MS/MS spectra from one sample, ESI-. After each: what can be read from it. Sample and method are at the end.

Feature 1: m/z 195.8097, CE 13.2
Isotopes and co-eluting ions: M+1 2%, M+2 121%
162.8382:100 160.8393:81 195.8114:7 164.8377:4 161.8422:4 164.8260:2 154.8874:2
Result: Reads as inorganic or metal-containing ion. Elutes at 19.7 min.

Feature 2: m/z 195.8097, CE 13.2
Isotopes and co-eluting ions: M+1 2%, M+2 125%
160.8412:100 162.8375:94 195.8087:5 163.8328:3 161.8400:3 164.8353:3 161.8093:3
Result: Reads as inorganic or metal-containing ion. Elutes at 19.9 min.

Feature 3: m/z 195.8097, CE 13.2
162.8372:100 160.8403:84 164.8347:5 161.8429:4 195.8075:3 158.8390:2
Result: Reads as inorganic or metal-containing ion. Elutes at 20.3 min.

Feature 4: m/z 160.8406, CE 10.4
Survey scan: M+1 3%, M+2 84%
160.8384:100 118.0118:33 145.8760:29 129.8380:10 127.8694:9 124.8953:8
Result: Reads as inorganic or metal-containing ion. A better scan would help confirm this. Elutes at 20.4 min.

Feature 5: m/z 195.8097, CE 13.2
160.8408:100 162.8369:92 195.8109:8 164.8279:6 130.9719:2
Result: Reads as inorganic or metal-containing ion. Elutes at 20.5 min.

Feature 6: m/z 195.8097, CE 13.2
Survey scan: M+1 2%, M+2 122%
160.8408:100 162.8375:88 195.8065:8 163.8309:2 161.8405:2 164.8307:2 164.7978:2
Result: Reads as inorganic or metal-containing ion. Elutes at 20.9 min.

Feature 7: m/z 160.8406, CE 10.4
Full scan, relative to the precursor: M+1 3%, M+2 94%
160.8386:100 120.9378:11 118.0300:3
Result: Reads as inorganic or metal-containing ion. Elutes at 21.2 min.

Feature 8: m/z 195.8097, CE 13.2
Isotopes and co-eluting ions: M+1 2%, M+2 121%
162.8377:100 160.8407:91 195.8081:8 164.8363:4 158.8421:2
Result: Reads as inorganic or metal-containing ion. Elutes at 21.3 min.

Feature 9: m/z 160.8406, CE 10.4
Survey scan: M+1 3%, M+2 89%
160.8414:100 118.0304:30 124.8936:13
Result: Reads as inorganic or metal-containing ion. A better scan would help confirm this. Elutes at 21.4 min.

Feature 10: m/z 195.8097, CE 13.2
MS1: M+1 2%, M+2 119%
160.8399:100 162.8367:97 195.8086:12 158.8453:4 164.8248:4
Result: Reads as inorganic or metal-containing ion. Elutes at 21.7 min.

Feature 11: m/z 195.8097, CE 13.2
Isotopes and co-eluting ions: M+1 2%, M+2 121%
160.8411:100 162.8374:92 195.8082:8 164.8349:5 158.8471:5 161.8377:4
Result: Reads as inorganic or metal-containing ion. Elutes at 21.9 min.

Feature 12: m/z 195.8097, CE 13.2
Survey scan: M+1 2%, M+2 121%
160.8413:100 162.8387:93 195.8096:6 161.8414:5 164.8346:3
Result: Reads as inorganic or metal-containing ion. Elutes at 22.3 min.

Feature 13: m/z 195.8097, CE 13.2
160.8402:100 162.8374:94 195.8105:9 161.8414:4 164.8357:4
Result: Reads as inorganic or metal-containing ion. Elutes at 22.5 min.

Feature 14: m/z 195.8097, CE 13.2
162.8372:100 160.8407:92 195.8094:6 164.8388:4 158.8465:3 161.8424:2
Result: Reads as inorganic or metal-containing ion. Elutes at 22.7 min.

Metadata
Organism or sample type: Homo sapiens
Acquired on: Agilent 6550 QTOF
Sample: method: HILIC negative mode; material: follicular fluid; sample source: Follicular fluid; fertility status: Control
Project: Dysregulated Follicular Fluid Metabolism in Women with Unexplained Infertility
